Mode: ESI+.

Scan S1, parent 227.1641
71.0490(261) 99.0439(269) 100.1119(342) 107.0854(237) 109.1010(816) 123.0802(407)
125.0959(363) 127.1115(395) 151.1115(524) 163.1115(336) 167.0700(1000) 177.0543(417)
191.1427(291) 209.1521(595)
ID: Likely formula C13H22O3 ([M+H]+, ion C13H23O3+). Retention time: 4.2 min.
Fragment ions: 191.1427: C13H19O+; 163.1115: C11H15O+; 151.1115: C10H15O+; 127.1115: C8H15O+; 125.0959: C8H13O+; 123.0802: C8H11O+; 109.1010: C8H13+; 107.0854: C8H11+; 99.0439: C5H7O2+; 71.0490: C4H7O+

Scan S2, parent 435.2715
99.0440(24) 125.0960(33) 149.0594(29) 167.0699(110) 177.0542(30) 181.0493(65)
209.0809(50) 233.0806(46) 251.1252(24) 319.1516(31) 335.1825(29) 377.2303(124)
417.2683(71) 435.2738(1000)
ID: By mass alone: 125.0960 C8H13O+, 99.0440 C5H7O2+. Retention time: 4.2 min.

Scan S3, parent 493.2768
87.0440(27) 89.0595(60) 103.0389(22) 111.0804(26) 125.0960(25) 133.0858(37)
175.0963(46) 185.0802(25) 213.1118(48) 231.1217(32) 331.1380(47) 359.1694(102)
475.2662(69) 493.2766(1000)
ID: Best ion formula, uncertain: C25H42NaO8+. Retention time: 4.2 min.
Fragment ions: 493.2766: C25H42NaO8+ precursor; 475.2662: C25H40NaO7+; 359.1694: C17H27O8+; 331.1380: C15H23O8+; 231.1217: C11H19O5+; 213.1118: C11H17O4+; 185.0802: C9H13O4+; 175.0963: C8H15O4+; 133.0858: C6H13O3+; 125.0960: C8H13O+; 111.0804: C7H11O+; 103.0389: C4H7O3+; 89.0595: C4H9O2+; 87.0440: C4H7O2+

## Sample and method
Source given for the study: built environment
Acquired on: Q Exactive
Extract: 50% ethanol
Method: C18 positive ESI Q Exactive Plus
Material: wood surface swab
Surface location: stair_handrail
Setting: research building
Project: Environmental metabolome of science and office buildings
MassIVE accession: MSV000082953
